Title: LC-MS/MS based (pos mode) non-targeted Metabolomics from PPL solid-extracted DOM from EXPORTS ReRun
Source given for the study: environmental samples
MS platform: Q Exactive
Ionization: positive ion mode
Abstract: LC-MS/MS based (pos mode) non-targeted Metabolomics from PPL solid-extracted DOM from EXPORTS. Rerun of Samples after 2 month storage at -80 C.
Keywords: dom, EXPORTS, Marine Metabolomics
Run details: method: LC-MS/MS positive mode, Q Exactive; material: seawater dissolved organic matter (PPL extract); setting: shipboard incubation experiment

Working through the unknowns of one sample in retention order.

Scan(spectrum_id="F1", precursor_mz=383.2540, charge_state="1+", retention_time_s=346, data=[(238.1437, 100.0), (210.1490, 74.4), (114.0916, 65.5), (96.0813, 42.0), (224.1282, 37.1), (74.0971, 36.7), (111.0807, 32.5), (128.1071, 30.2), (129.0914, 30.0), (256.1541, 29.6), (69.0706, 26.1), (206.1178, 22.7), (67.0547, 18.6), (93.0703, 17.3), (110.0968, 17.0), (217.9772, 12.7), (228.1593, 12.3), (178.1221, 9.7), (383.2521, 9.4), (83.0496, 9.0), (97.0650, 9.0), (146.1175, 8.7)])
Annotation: Main product ions: 238.1437 C13H20NO3+, 210.1490 C12H20NO2+. Ion formula probably C20H35N2O5+.

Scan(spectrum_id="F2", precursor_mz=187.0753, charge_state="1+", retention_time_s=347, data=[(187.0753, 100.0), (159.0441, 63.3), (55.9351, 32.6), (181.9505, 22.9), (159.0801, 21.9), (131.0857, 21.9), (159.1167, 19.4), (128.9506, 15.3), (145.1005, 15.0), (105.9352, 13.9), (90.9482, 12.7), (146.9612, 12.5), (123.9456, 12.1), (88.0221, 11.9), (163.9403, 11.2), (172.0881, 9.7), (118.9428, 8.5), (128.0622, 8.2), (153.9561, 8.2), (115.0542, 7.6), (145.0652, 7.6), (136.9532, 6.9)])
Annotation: Composition C12H11O2+; not identified further.

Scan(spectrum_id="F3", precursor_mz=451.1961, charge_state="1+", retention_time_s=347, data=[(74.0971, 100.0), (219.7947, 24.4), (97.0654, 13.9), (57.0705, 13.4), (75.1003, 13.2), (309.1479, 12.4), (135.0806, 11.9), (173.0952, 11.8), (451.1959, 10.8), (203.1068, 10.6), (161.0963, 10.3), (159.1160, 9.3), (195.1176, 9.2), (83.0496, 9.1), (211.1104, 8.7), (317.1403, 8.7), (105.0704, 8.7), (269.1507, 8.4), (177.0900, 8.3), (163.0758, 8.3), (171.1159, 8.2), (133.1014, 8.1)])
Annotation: Ion formula probably C23H31O9+. This ion alone may not settle the call. Much of the strong signal is not assigned to this ion.

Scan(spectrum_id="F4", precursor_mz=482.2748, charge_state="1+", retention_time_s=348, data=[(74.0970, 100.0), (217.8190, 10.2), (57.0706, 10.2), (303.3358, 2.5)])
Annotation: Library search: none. Ranked ion formulas (unconfirmed): C25H40NO8+, score 0.55. Low-mass fragments fit 74.0970 C4H12N+.

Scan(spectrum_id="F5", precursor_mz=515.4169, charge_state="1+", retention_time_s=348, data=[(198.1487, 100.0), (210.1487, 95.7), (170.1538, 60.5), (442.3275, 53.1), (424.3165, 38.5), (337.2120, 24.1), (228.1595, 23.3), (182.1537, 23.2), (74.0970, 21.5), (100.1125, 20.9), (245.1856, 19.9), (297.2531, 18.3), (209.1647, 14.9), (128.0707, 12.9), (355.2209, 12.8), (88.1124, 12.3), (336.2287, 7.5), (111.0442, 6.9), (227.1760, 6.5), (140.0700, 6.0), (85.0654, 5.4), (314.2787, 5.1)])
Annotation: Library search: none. No formula scored well. Low-mass fragments fit 128.0707 C6H10NO2+, 111.0442 C6H7O2+, 100.1125 C6H14N+, 88.1124 C5H14N+, 74.0970 C4H12N+.

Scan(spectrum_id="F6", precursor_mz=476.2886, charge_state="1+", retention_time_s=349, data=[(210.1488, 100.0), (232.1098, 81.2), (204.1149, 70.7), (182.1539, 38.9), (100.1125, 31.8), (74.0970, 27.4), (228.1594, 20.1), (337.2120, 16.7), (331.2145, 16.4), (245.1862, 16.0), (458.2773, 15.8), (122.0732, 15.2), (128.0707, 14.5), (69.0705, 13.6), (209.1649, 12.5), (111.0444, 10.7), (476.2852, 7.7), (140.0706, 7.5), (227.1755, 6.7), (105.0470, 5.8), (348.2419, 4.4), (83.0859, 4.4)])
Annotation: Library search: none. No formula scored well. Low-mass fragments fit 128.0707 C6H10NO2+, 111.0444 C6H7O2+, 100.1125 C6H14N+, 74.0970 C4H12N+, 69.0705 C5H9+.

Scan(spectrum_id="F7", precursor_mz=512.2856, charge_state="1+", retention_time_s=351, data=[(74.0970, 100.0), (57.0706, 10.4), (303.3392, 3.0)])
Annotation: Ion formula probably C26H42NO9+. This ion alone may not settle the call.

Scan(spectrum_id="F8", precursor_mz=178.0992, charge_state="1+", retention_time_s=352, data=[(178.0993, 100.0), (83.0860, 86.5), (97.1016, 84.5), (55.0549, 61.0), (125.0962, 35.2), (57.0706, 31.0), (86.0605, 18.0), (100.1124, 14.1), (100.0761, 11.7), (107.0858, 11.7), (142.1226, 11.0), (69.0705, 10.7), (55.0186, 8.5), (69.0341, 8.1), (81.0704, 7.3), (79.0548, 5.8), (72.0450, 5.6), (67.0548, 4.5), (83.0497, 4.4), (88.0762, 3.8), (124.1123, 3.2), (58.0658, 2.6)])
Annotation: C8H17ClNO+; most likely C8H16ClNO as [M+H]+. No structure assigned.
Ranked candidates for C8H16ClNO [M+H]+: 34% 8-chlorooctanamide, NC(=O)CCCCCCCCl | 6% 3-chlorooctanamide, CCCCCC(Cl)CC(N)=O | 60% none of these

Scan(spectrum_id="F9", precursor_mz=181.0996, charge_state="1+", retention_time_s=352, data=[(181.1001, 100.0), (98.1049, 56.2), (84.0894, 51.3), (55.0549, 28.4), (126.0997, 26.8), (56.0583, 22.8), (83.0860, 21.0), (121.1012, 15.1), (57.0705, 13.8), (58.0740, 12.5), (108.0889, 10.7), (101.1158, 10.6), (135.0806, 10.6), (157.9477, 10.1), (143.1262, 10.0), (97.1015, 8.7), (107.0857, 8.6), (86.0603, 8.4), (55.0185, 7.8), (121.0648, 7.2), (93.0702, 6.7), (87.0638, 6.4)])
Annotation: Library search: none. No formula scored well. Low-mass fragments fit 107.0857 C8H11+, 93.0702 C7H9+, 57.0705 C4H9+.

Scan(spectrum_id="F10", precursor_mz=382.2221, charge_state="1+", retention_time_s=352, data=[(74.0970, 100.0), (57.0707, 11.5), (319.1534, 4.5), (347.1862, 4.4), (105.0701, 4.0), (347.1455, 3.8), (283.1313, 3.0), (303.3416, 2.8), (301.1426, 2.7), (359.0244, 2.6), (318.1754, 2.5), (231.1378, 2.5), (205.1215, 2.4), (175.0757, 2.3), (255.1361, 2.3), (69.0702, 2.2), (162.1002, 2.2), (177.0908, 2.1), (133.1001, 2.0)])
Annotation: Composition C20H32NO6+; not identified further. A better scan would help confirm this.

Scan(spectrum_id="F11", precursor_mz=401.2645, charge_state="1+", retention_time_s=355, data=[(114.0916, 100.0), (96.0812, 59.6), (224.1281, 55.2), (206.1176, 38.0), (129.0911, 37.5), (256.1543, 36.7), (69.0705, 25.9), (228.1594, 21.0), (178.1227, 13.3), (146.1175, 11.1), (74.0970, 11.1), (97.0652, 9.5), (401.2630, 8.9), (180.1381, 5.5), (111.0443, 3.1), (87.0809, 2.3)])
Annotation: Tentatively COC(=O)CCCCCNC(=O)CCCCC(=O)NCCCCCC(=O)OC (C20H36N2O6, [M+H]+). Likely class: Fatty Acyls.
Ranked candidates for C20H36N2O6 [M+H]+: 62% COC(=O)CCCCCNC(=O)CCCCC(=O)NCCCCCC(=O)OC | 38% none of these

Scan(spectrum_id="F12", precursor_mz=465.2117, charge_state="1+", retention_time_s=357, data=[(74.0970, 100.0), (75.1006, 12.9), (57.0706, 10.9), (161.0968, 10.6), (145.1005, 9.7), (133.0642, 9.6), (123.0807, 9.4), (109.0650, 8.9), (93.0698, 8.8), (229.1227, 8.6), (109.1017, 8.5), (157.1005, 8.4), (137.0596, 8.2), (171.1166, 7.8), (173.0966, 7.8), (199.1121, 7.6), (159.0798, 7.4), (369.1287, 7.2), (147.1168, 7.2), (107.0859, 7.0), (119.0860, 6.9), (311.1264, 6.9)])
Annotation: Ion formula probably C24H33O9+. A better scan would help confirm this. Much of the strong signal is not assigned to this ion.

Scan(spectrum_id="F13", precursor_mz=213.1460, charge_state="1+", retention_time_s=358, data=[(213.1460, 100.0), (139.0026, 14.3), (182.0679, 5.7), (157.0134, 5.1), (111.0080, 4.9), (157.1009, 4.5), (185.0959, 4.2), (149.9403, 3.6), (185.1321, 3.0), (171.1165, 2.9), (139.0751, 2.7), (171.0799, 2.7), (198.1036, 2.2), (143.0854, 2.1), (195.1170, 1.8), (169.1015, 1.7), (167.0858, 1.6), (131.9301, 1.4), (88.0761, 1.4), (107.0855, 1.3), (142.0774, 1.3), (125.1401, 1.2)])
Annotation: Composition C10H22NaO3+; not identified further. This ion alone may not settle the call.

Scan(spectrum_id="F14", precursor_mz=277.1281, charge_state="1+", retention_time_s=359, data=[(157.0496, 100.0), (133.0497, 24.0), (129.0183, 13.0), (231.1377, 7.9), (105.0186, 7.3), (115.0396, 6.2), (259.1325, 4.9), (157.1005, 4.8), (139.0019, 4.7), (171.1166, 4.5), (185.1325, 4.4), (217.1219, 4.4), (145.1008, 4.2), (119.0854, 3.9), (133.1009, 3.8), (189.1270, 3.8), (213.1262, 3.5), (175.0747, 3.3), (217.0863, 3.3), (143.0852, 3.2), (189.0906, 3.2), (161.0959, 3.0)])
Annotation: Tentatively Triethyl citrate, CCOC(=O)CC(O)(CC(=O)OCC)C(=O)OCC (C12H20O7, [M+H]+).
Ranked candidates for C12H20O7 [M+H]+: 62% Triethyl citrate, CCOC(=O)CC(O)(CC(=O)OCC)C(=O)OCC | 38% none of these

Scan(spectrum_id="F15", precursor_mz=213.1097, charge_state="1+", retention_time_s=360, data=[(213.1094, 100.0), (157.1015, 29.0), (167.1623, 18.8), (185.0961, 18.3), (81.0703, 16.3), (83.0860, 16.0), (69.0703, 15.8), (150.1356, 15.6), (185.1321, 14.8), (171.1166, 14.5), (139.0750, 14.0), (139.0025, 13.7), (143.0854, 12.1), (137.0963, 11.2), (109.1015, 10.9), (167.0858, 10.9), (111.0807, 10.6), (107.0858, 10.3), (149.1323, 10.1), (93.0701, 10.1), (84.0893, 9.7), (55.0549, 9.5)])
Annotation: Composition C9H18NaO4+; not identified further. This ion alone may not settle the call.

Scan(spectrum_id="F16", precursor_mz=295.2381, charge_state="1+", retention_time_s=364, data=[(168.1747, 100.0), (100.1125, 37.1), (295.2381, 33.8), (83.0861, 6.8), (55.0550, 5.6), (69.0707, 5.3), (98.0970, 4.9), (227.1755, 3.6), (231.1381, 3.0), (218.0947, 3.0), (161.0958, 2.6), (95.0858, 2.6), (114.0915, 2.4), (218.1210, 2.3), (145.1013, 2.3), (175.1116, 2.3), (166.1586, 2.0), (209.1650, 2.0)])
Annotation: C17H31N2O2+; most likely C17H30N2O2 as [M+H]+. No structure assigned.

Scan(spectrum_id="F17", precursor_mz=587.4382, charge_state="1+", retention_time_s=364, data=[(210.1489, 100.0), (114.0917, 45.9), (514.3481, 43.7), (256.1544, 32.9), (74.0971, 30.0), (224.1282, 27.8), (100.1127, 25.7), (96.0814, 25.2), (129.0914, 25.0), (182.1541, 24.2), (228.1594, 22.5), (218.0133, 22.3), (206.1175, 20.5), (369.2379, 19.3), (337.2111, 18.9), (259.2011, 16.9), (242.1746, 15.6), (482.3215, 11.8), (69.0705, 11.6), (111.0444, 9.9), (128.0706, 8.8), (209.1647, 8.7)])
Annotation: C30H59N4O7+; most likely C30H55N3O7 as [M+NH4]+. No structure assigned.

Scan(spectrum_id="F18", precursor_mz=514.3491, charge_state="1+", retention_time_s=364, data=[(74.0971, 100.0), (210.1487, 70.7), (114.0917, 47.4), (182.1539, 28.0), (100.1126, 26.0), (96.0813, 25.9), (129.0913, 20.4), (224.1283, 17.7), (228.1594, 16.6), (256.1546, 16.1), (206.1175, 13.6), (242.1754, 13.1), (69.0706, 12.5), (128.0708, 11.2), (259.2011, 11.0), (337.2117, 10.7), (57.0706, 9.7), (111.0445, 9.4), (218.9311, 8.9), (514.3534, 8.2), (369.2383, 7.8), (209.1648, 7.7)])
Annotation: [M+H]+ of C26H47N3O7; a weak lead is COC(=O)CCCCCNC(=O)CCCCCNC(=O)CCCCCNC(=O)CCCCC(=O)OC or something close to it. Likely class: Fatty Acyls.
Ranked candidates for C26H47N3O7 [M+H]+: 35% COC(=O)CCCCCNC(=O)CCCCCNC(=O)CCCCCNC(=O)CCCCC(=O)OC | 65% none of these

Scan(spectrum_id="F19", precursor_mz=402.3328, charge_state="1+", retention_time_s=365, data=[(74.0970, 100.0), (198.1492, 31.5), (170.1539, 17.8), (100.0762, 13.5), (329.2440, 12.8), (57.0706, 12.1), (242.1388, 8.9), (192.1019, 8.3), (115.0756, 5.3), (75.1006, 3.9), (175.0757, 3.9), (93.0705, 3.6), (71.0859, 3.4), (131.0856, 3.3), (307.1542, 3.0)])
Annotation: Ion formula probably C21H44N3O4+. This ion alone may not settle the call.

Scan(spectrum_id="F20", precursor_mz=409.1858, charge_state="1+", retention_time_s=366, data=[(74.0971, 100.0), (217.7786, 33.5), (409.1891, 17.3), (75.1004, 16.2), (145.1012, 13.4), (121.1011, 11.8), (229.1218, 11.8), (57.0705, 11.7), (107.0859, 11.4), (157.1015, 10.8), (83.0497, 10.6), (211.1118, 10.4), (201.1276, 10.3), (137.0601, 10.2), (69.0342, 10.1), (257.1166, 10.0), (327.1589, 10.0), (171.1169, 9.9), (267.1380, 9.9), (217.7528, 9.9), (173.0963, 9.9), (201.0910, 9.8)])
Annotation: C21H29O8+; most likely C21H28O8 as [M+H]+. No structure assigned.

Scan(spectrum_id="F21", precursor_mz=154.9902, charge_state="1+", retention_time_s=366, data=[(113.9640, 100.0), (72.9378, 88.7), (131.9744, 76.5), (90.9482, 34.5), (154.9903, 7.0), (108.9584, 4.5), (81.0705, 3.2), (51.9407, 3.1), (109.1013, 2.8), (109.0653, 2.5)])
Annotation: Reads as inorganic or metal-containing ion.

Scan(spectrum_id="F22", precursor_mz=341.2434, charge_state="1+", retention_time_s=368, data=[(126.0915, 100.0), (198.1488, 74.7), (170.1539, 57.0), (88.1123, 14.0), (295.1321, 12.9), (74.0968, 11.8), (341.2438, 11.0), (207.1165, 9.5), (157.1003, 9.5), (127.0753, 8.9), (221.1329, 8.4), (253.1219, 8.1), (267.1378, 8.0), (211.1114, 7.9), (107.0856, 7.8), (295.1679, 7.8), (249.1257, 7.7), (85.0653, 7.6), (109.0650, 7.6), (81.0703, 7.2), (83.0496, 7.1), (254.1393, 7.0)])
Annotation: Peaks explained: 198.1488 C11H20NO2+, 170.1539 C10H20NO+, 126.0915 C7H12NO+, 88.1123 C5H14N+. C18H33N2O4+; most likely C18H32N2O4 as [M+H]+. No structure assigned.
